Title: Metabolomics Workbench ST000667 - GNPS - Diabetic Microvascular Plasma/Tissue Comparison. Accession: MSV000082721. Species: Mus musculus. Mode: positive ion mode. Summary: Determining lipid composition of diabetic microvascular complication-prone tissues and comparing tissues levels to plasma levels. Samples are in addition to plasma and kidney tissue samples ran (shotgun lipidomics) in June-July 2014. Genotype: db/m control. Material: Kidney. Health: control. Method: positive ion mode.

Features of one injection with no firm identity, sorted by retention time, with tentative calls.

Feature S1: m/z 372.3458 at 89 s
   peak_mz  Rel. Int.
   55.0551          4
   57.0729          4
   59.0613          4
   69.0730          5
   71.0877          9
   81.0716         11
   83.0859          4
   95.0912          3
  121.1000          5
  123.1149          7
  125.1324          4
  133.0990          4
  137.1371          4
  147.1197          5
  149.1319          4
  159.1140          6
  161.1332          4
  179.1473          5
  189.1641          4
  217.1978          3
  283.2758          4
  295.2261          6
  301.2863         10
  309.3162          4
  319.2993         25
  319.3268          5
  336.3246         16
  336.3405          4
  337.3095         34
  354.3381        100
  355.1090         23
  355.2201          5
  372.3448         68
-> Candidate ion formulas, none certain: C22H46NO3+ 0.91. The first would be C22H45NO3 as [M+H]+. Losses from the precursor: H2O to 354.3381, H2O + NH3 to 337.3095.

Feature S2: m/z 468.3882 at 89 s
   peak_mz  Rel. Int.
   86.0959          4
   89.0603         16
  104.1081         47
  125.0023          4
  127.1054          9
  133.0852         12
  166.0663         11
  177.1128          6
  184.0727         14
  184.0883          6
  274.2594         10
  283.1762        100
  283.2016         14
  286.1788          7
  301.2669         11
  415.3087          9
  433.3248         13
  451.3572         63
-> Ion formula probably C24H54NO7+.

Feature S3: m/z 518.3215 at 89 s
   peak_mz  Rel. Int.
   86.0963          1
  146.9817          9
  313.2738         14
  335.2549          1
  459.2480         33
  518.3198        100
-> Fragments: 459.2480 C21H41NaO7P+, 313.2738 C19H37O3+, 146.9817 C2H5NaO4P+. A weak lead: LPC 16:0, C24H50NO7P, [M+Na]+.

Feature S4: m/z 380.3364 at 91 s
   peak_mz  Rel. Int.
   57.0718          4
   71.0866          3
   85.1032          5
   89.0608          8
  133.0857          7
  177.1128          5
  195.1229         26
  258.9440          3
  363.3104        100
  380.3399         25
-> [M+NH4]+ of C20H42O5; probably 3,6,9,12-Tetraoxatetracosan-1-ol, CCCCCCCCCCCCOCCOCCOCCOCCO or a near isomer. Class: Organooxygen compounds.
Structure candidates for C20H42O5 [M+NH4]+, most likely first: 74% 3,6,9,12-Tetraoxatetracosan-1-ol, CCCCCCCCCCCCOCCOCCOCCOCCO | 3% 2-[2-[2-[2-(9-methylundecoxy)ethoxy]ethoxy]ethoxy]ethanol, CCC(C)CCCCCCCCOCCOCCOCCOCCO | 3% 2-[2-[2-[2-(10-methylundecoxy)ethoxy]ethoxy]ethoxy]ethanol, CC(C)CCCCCCCCCOCCOCCOCCOCCO | 20% something else

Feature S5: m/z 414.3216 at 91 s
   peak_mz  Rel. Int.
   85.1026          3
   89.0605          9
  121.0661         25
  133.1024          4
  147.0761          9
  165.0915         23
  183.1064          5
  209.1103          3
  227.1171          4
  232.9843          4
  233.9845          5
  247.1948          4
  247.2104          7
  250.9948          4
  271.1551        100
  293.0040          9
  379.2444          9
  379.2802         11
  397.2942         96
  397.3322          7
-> Candidate ion formulas, none certain: C23H44NO5+ 0.46. Low-mass fragments fit 147.0761 C5H11N2O3+, 89.0605 C4H9O2+.

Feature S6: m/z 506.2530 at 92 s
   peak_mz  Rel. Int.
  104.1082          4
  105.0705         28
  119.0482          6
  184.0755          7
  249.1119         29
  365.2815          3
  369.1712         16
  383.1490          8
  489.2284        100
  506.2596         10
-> Peaks explained: 489.2284 C30H33O6+, 249.1119 C14H17O4+. Ion formula probably C30H36NO6+.

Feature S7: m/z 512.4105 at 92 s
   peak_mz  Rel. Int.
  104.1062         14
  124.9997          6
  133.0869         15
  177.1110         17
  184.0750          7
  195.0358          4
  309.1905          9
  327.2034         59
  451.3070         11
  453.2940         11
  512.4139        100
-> Ion formula probably C26H58NO8+. Class: Organooxygen compounds.

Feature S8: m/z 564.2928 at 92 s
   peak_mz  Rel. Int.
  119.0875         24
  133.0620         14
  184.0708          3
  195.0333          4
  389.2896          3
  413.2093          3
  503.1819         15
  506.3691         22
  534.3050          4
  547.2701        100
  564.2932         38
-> Ion formula probably C33H42NO7+. A better scan would help confirm this.
